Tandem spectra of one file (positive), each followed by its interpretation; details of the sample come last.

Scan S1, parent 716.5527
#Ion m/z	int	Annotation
59.0496	2
82.0727	1
87.0440	11	C4H7O2+
89.0599	100	C4H9O2+
107.0704	3
131.0705	2
131.9687	1
133.0861	66	C6H13O3+
177.1122	17	C8H17O4+
221.1393	3
240.2191	2
503.3049	7	C22H47O12+
-> Ion C36H78NO12+, likely [M+NH4]+ of C36H74O12; structure open. (p = 0.77). tR 7.6 min.
Structure candidates for C36H74O12 [M+NH4]+, most likely first: CCCCCCCCCCCCCCOCCOCCOCCOCCOCCOCCOCCOCCOCCOCCOCCO, p=0.46 | not listed, p=0.54

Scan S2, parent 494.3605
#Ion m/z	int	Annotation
57.0705	3
58.0657	3
70.0657	3
83.0858	7	C6H11+
84.0811	13	C5H10N+
95.0856	4	C7H11+
98.9843	19	H4O4P+
109.1016	4
155.0106	49	C3H8O5P+
173.0208	4
322.3473	100	C22H44N+
323.3514	5
340.3594	40	C22H46NO+
476.3513	17	C25H51NO5P+
494.3632	23	precursor
-> Probably LPE O-20:1, C25H52NO6P, as [M+H]+. (p = 0.87). tR 7.6 min.

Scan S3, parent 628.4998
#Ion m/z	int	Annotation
87.0441	4	C4H7O2+
89.0598	100	C4H9O2+
107.0710	2
131.0703	2
133.0861	62	C6H13O3+
134.0897	2
134.0991	1
137.8346	1
177.1122	17	C8H17O4+
221.1382	3
260.1100	1
283.1749	1
310.0465	1
313.8821	1
347.9756	1
348.1955	1
371.2252	2
415.2537	10	C18H39O10+
444.8996	1
573.7087	1
-> Tentatively CCCCCCCCCCCCCCOCCOCCOCCOCCOCCOCCOCCOCCOCCO or a related isomer (C32H66O10, [M+NH4]+). (p = 0.66). tR 7.6 min.
Structure candidates for C32H66O10 [M+NH4]+, most likely first: CCCCCCCCCCCCCCOCCOCCOCCOCCOCCOCCOCCOCCOCCO, p=0.66 | not listed, p=0.34

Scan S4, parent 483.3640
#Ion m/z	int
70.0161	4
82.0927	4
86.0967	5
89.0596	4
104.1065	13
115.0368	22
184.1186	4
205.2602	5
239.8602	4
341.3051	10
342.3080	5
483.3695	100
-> Small ions: 104.1065 C5H14NO+, 89.0596 C4H9O2+, 86.0967 C5H12N+. Often a marker: 104.1065 (choline), 89.0596 (polyethylene glycol unit), 86.0967 (leucine or isoleucine immonium); isomers are possible. tR 7.6 min.

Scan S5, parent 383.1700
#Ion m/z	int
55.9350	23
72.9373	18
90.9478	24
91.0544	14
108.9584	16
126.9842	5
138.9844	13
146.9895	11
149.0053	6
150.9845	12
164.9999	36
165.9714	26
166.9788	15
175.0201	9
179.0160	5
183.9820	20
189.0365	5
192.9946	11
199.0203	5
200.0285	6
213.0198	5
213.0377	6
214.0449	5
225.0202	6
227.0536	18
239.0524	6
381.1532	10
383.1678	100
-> Probably not a sample metabolite as such: iron adduct ion, FeC13H33N3O6+. A better scan would help confirm this. (p = 0.80). tR 7.6 min.

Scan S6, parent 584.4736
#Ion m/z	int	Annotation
65.9153	1
87.0443	5	C4H7O2+
89.0599	100	C4H9O2+
107.0707	1
133.0861	70	C6H13O3+
134.0898	2
177.1125	20	C8H17O4+
192.2005	1
209.1366	1
221.1393	2
327.2018	2
347.0813	1
371.2277	22	C16H35O9+
437.0689	1
491.1962	1
521.7643	1
529.9719	1
-> Tentatively CCCCCCCCCCCCCCOCCOCCOCCOCCOCCOCCOCCOCCO or a related isomer (C30H62O9, [M+NH4]+). Likely class: Organooxygen compounds. (p = 0.60). tR 7.6 min.
Structure candidates for C30H62O9 [M+NH4]+, most likely first: CCCCCCCCCCCCCCOCCOCCOCCOCCOCCOCCOCCOCCO, p=0.60 | not listed, p=0.40

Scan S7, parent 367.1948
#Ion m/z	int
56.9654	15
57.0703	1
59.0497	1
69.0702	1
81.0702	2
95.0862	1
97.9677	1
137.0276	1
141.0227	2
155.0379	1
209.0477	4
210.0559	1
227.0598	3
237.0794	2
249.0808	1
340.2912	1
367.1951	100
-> Small ions: 95.0862 C7H11+, 81.0702 C6H9+, 69.0702 C5H9+, 59.0497 C3H7O+, 57.0703 C4H9+. tR 7.6 min.

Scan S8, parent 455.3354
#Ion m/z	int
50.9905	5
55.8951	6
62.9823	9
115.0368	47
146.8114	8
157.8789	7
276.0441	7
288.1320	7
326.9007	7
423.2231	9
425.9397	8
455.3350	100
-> Composition C24H48NaO6+; not identified further. A better scan would help confirm this. tR 7.6 min.

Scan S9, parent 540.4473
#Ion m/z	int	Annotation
73.0653	1
87.0442	2
89.0599	100
90.0633	1
112.8593	1
133.0861	66
134.0901	1
177.1124	14
280.7980	1
292.1268	1
327.2013	29	C14H31O8+
328.2047	2
440.2831	1
480.2627	1
509.9018	1
-> Tentatively CCCCCCCCCCCCCCOCCOCCOCCOCCOCCOCCOCCO or a related isomer (C28H58O8, [M+NH4]+). Likely class: Organooxygen compounds. (p = 0.61). tR 7.6 min.
Structure candidates for C28H58O8 [M+NH4]+, most likely first: CCCCCCCCCCCCCCOCCOCCOCCOCCOCCOCCOCCO, p=0.61 | not listed, p=0.39

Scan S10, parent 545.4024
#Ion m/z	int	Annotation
67.0546	4	C5H7+
69.0705	2	C5H9+
71.0494	5	C4H7O+
72.0561	1
80.0604	1
81.0701	2	C6H9+
83.0859	4	C6H11+
95.0856	6	C7H11+
97.1016	1	C7H13+
98.9844	4
104.1070	5
107.0852	1	C8H11+
109.1014	2	C8H13+
121.1019	2	C9H13+
123.1171	1	C9H15+
136.9999	5
149.1320	1	C11H17+
151.1446	1
155.0106	23
207.0417	11
211.0370	7
225.0533	2
259.9993	1
280.9919	1
317.6577	1
447.3534	1
487.2795	2
545.4025	100	precursor
-> Tentatively CCCCCCCCCCCCCCOCCOCCOCCOCCOCCOCCOCCO or a related isomer (C28H58O8, [M+Na]+). This ion alone may not settle the call. (p = 0.56). tR 7.6 min.

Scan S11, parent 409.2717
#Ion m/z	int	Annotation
55.0548	4	C4H7+
57.0340	7	C3H5O+
57.0705	8	C4H9+
69.0703	12	C5H9+
71.0497	1
71.0859	6	C5H11+
75.0444	1
81.0702	5	C6H9+
83.0857	11	C6H11+
85.1014	5	C6H13+
95.0855	7	C7H11+
97.1014	10	C7H13+
107.0858	2
109.1016	4	C8H13+
111.1169	5	C8H15+
112.9999	82	CH6O4P+
121.1014	1
133.1016	1
135.1171	2
147.1165	2
151.0757	16	C9H11O2+
169.0263	100	C4H10O5P+
191.1065	2
203.1063	1
203.1794	1
205.1231	2
367.1968	2
394.1642	1
-> Ion C20H42O6P+, likely [M+H]+ of C20H41O6P; structure open. (p = 0.89). tR 7.7 min.
Structure candidates for C20H41O6P [M+H]+, most likely first: CCCCCCCCCCCCCCCC1OCC(COP(=O)(O)OC)O1 (in silico), p=0.19 | not listed, p=0.81

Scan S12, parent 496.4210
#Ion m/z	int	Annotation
57.0703	2
60.9012	1
62.0605	1
86.0966	3
89.0599	100
98.9843	14
104.1071	21
107.0704	2
133.0861	56
151.0968	2
155.0108	21
173.0216	3
177.1124	17
184.0735	24
187.0494	1
195.1239	2
283.1749	40	C12H27O7+
396.4489	1
400.8726	1
469.9399	1
-> Ion formula probably C26H58NO7+. A better scan would help confirm this. (p = 0.90). tR 7.7 min.

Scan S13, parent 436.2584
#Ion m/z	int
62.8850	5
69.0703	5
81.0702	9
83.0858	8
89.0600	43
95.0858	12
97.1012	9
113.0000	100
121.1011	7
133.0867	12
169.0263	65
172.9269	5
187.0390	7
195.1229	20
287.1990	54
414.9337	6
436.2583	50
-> Small ions: 133.0867 C6H13O3+, 121.1011 C9H13+, 97.1012 C7H13+, 95.0858 C7H11+, 89.0600 C4H9O2+, 83.0858 C6H11+, 81.0702 C6H9+, 69.0703 C5H9+. Often a marker: 89.0600 (polyethylene glycol unit); isomers are possible. tR 7.7 min.

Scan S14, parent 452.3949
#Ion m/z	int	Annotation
57.0701	2
62.9820	12
72.0428	2
77.9048	3
89.0599	100
133.0863	53
151.0973	3
177.1121	11
239.1490	54	C10H23O6+
239.1715	4
421.2119	22
-> Likely CCCCCCCCCCCCCCOCCOCCOCCOCCOCCO or a close isomer (C24H50O6, [M+NH4]+). (p = 0.73). tR 7.7 min.
Structure candidates for C24H50O6 [M+NH4]+, most likely first: CCCCCCCCCCCCCCOCCOCCOCCOCCOCCO, p=0.73 | not listed, p=0.27

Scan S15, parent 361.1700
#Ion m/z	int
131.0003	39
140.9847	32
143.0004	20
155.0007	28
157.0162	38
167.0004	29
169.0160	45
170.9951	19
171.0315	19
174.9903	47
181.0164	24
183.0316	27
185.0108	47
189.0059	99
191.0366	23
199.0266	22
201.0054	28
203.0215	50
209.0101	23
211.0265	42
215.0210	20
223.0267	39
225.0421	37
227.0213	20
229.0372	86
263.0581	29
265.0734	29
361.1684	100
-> Probably not a sample metabolite as such: nickel adduct ion, NiC17H35O2S+. (p = 0.69). tR 7.7 min.

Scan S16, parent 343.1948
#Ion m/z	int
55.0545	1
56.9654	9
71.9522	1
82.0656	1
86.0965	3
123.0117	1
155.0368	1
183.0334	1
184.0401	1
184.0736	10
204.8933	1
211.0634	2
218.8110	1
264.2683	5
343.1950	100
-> Small ions: 86.0965 C5H12N+, 82.0656 C5H8N+, 55.0545 C4H7+. tR 7.7 min.

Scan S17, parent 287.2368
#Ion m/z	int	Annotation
57.0703	9	C4H9+
71.0858	13	C5H11+
81.0700	4	C6H9+
85.1013	4	C6H13+
91.0543	4	C7H7+
95.0854	3	C7H11+
105.0701	26	C8H9+
117.0698	11	C9H9+
119.0858	8	C9H11+
131.0855	22	C10H11+
133.1014	8	C10H13+
143.0860	3	C11H11+
145.1015	12	C11H13+
147.1169	4	C11H15+
157.1021	14	C12H13+
161.0965	8	C11H13O+
171.1171	11	C13H15+
173.1328	4	C13H17+
185.1328	8	C14H17+
187.1481	7	C14H19+
199.1477	8	C15H19+
201.1633	4	C15H21+
203.1793	10	C15H23+
213.1643	4	C16H21+
243.2104	12	C18H27+
269.1998	4
269.2266	60	C20H29+
287.2372	100	precursor
-> Ion C20H31O+, likely [M+H-H2O]+ of C20H32O2; structure open. (p = 0.86). tR 7.7 min.

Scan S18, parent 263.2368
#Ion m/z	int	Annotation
57.0704	11	C4H9+
67.0547	45	C5H7+
69.0702	13	C5H9+
71.0859	8	C5H11+
79.0544	10	C6H7+
81.0701	66	C6H9+
83.0857	13	C6H11+
91.0542	8	C7H7+
93.0699	21	C7H9+
95.0856	77	C7H11+
99.0805	8	C6H11O+
105.0700	9	C8H9+
107.0858	18	C8H11+
109.1013	48	C8H13+
119.0858	17	C9H11+
121.1014	22	C9H13+
123.1170	28	C9H15+
133.1013	28	C10H13+
135.1171	17	C10H15+
137.1330	10	C10H17+
147.1170	18	C11H15+
149.1329	19	C11H17+
161.1329	17	C12H17+
163.1488	12	C12H19+
175.1485	13	C13H19+
189.1642	7	C14H21+
245.2266	54	C18H29+
263.2372	100	precursor
-> Composition C18H31O+; not identified further. Likely class: Fatty Acyls. (p = 1.00). tR 7.8 min.

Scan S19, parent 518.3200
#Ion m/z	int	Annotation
86.0966	26	C5H12N+
104.1072	100	C5H14NO+
146.9818	34	C2H5NaO4P+
159.8875	7
250.2868	7
442.9961	8
459.2490	52	C21H41NaO7P+
-> Probably LPC 16:0, C24H50NO7P, as [M+Na]+. (p = 0.72). tR 7.8 min.

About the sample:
Organism or sample type: Mus musculus
Acquired on: Q Exactive
Study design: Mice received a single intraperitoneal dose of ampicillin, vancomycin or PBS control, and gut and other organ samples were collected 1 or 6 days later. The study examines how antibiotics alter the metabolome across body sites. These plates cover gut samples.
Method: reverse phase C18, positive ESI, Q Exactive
Material: caecum
Extract: methanol-water (1:1)
Dataset: ABX 3D Mouse Plates 1-16
Accession: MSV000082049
